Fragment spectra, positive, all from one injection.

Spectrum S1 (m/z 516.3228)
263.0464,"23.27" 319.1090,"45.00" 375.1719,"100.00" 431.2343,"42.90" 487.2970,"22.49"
Tentative composition C32H42N3O3+. This scan alone may not settle the call. RT 6.0 min.
Annotated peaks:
  487.2970: C31H39N2O3+ loss of CH3N
  431.2343: C27H31N2O3+ loss of C5H11N
  375.1719: C23H23N2O3+ loss of C9H19N
  319.1090: C19H15N2O3+ loss of C13H27N

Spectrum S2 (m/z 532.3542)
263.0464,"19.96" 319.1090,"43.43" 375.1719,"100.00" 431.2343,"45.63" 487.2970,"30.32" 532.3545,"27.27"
Tentative composition C24H54NO9S+. This scan alone may not settle the call. RT 6.0 min.

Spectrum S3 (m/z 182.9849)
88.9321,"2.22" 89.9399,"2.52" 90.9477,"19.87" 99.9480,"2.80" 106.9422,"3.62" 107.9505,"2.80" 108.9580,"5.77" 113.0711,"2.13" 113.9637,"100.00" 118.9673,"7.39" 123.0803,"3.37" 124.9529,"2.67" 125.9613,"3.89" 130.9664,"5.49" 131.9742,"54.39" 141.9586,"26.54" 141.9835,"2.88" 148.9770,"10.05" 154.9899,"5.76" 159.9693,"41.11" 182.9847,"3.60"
Probably not a sample metabolite as such: iron adduct ion, FeC5H7N2O2+. RT 6.0 min.

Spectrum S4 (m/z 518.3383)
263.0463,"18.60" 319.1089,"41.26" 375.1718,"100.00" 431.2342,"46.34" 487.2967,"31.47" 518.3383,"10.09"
Mass differences fit CH5N to 487.2967. Ranked ion formulas (unconfirmed): C30H49NO4P+, score 0.32. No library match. RT 6.0 min.

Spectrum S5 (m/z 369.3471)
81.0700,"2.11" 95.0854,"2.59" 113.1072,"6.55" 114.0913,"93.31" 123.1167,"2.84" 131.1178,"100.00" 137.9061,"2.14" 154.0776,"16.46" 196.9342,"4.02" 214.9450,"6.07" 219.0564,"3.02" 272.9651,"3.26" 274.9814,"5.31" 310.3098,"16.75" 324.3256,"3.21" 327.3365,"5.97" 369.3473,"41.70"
[M+H]+ of C22H44N2O2; a weak lead is CCCCCCCCCCCCCCCC(=O)NCCCCNC(C)=O or something close to it. The candidate was generated in silico. Likely class: Carboximidic acids and derivatives. RT 5.9 min.
Annotated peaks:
  369.3473: C22H45N2O2+ (precursor)
  327.3365: C20H43N2O+ loss of C2H2O
  310.3098: C20H40NO+ loss of C2H5NO
  131.1178: C6H15N2O+
  114.0913: C6H12NO+
  113.1072: C6H13N2+
Structure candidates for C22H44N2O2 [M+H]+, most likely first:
  77% CCCCCCCCCCCCCCCC(=O)NCCCCNC(C)=O (in silico)
  23% none of these

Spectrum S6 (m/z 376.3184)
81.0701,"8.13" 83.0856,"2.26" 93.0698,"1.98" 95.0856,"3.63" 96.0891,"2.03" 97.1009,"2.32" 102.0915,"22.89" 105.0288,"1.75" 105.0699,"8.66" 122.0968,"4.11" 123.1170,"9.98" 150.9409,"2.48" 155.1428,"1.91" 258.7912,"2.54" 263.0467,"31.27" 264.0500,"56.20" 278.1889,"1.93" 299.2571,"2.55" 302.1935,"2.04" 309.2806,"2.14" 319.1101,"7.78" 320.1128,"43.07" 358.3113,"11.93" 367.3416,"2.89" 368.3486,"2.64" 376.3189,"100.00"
Tentative composition C24H42NO2+. RT 5.9 min.

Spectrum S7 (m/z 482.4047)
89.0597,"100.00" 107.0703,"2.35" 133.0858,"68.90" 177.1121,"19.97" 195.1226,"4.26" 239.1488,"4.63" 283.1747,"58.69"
Likely formula C25H52O7 ([M+NH4]+, ion C25H56NO7+). Likely class: Organooxygen compounds. RT 6.0 min.
Annotated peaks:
  283.1747: C12H27O7+ loss of C13H29N
  239.1488: C10H23O6+
  195.1226: C8H19O5+
Structure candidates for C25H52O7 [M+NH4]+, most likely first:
  27% CCCCCCCCCCCCCOCCOCCOCCOCCOCCOCCO
  8% CCCCCCCCCCCC(C)OCCOCCOCCOCCOCCOCCO (in silico)
  65% none of these

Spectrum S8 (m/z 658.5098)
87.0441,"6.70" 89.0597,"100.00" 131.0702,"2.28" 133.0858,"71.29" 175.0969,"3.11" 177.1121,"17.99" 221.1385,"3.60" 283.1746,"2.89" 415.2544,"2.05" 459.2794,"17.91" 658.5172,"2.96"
Likely formula C33H68O11 ([M+NH4]+, ion C33H72NO11+). RT 5.9 min.
Annotated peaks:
  658.5172: C33H72NO11+ (precursor)
  459.2794: C20H43O11+ loss of C13H29N
  177.1121: C8H17O4+
  133.0858: C6H13O3+
  89.0597: C4H9O2+
  87.0441: C4H7O2+
Structure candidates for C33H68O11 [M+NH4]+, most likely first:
  23% C13-Alcohol-10-ethoxylate, CCCCCCCCCCCCCOCCOCCOCCOCCOCCOCCOCCOCCOCCOCCO
  20% CCCCCCCCCCCC(C)OCCOCCOCCOCCOCCOCCOCCOCCOCCOCCO
  5% CC(C)CCCCCCCCCCOCCOCCOCCOCCOCCOCCOCCOCCOCCOCCO
  52% none of these

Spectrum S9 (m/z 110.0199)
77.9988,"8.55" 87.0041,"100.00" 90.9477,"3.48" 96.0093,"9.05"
Probably not a sample metabolite as such: magnesium adduct ion, MgC2H4N3O+. RT 5.9 min.

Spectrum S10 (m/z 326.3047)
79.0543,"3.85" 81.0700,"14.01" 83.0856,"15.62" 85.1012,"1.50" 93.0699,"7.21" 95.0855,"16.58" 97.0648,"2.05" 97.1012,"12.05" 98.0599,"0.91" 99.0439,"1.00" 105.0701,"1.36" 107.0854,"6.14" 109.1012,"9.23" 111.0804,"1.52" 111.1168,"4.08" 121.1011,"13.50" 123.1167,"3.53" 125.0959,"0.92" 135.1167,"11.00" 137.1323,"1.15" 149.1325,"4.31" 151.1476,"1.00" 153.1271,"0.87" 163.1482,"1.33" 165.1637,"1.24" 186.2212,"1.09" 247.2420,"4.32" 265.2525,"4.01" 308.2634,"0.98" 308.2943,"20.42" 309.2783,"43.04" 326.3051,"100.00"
A weak lead: NAE 18:1, C20H39NO2, [M+H]+. RT 6.0 min.
Annotated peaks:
  326.3051: C20H40NO2+ (precursor)
  309.2783: C20H37O2+ loss of NH3
  308.2943: C20H38NO+ loss of H2O
  265.2525: C18H33O+ loss of C2H7NO
  247.2420: C18H31+ loss of C2H9NO2
  149.1325: C11H17+ loss of C9H23NO2
  135.1167: C10H15+ loss of C10H25NO2
  123.1167: C9H15+
  121.1011: C9H13+
  111.1168: C8H15+
  109.1012: C8H13+
  107.0854: C8H11+
  97.1012: C7H13+
  97.0648: C6H9O+
  95.0855: C7H11+
  93.0699: C7H9+
  83.0856: C6H11+
  81.0700: C6H9+
  79.0543: C6H7+

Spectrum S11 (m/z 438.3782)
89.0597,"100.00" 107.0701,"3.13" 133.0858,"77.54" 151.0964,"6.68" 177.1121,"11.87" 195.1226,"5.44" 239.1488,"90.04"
Likely formula C23H48O6 ([M+NH4]+, ion C23H52NO6+). RT 6.0 min.
Annotated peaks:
  239.1488: C10H23O6+ loss of C13H29N
  195.1226: C8H19O5+
  151.0964: C6H15O4+
Structure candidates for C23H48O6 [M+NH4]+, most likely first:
  20% 2-[2-[2-[2-(2-tridecoxyethoxy)ethoxy]ethoxy]ethoxy]ethanol, CCCCCCCCCCCCCOCCOCCOCCOCCOCCO
  11% CCCCCCCCCCCC(C)OCCOCCOCCOCCOCCO (in silico)
  69% none of these

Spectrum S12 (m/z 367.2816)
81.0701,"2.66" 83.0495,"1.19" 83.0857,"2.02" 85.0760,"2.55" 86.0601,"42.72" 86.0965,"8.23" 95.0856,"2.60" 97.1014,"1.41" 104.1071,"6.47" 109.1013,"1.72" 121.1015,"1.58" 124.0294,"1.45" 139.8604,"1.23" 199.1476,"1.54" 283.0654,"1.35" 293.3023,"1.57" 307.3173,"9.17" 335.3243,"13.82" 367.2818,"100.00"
Small ions: 104.1071 C5H14NO+, 95.0856 C7H11+, 86.0965 C5H12N+, 86.0601 C4H8NO+, 85.0760 C4H9N2+, 81.0701 C6H9+. No formula scored well. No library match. RT 5.9 min.

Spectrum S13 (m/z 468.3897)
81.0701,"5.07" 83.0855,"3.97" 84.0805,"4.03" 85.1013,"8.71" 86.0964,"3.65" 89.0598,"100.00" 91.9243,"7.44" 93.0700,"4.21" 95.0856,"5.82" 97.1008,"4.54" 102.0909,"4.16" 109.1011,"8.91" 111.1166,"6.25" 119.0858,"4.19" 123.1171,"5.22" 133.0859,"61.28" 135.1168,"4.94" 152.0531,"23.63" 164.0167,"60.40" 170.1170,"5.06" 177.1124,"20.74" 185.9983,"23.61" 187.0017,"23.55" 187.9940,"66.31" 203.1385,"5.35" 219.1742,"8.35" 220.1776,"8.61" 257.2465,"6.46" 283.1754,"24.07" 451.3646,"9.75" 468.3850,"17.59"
Likely formula C24H50O7 ([M+NH4]+, ion C24H54NO7+). RT 5.8 min.
Annotated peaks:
  468.3850: C24H54NO7+ (precursor)
  451.3646: C24H51O7+ loss of NH3
  283.1754: C12H27O7+ loss of C12H27N
  257.2465: C16H33O2+
  219.1742: C15H23O+
  170.1170: C9H16NO2+
  135.1168: C10H15+
  123.1171: C9H15+
  119.0858: C9H11+
  111.1166: C8H15+
  109.1011: C8H13+
  97.1008: C7H13+
  95.0856: C7H11+
  93.0700: C7H9+
  85.1013: C6H13+
  81.0701: C6H9+
Structure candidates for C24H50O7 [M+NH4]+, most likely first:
  55% Hexaethylene glycol monododecyl ether, CCCCCCCCCCCCOCCOCCOCCOCCOCCOCCO
  45% none of these

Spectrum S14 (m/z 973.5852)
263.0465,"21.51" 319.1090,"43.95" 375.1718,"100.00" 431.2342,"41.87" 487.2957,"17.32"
Tentative composition C58H87O8P2+. RT 6.0 min.
Annotated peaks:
  375.1718: C21H28O4P+
  319.1090: C17H20O4P+
  263.0465: C13H12O4P+
Structure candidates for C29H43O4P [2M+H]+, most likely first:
  30% CC(C)(C)c1cc2c(c(C(C)(C)C)c1)OP(=O)(O)Oc1c(cc(C(C)(C)C)cc1C(C)(C)C)C2
  70% none of these

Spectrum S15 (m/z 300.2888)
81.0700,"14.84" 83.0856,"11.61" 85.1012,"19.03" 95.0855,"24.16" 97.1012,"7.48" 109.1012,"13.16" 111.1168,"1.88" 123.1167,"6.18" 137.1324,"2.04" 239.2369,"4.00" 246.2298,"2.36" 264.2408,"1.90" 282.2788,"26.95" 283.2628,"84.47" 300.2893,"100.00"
[M+H]+ of C18H37NO2; probably Palmitoylethanolamide, CCCCCCCCCCCCCCCC(=O)NCCO or a near isomer. RT 5.9 min.
Annotated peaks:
  300.2893: C18H38NO2+ (precursor)
  283.2628: C18H35O2+ loss of NH3
  282.2788: C18H36NO+ loss of H2O
  239.2369: C16H31O+ loss of C2H7NO
  123.1167: C9H15+ loss of C9H23NO2
  109.1012: C8H13+ loss of C10H25NO2
  97.1012: C7H13+
  95.0855: C7H11+
  85.1012: C6H13+
  83.0856: C6H11+
  81.0700: C6H9+
Structure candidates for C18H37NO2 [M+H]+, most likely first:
  76% Palmitoylethanolamide, CCCCCCCCCCCCCCCC(=O)NCCO
  4% 2-aminoethyl hexadecanoate, CCCCCCCCCCCCCCCC(=O)OCCN
  20% none of these

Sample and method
Sample origin: Homo sapiens
Instrument: Q Exactive
Preparation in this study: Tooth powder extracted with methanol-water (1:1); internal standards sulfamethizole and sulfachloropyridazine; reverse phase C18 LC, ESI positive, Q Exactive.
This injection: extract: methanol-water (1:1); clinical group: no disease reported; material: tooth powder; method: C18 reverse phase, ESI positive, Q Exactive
Project: phase2 1000 teeth
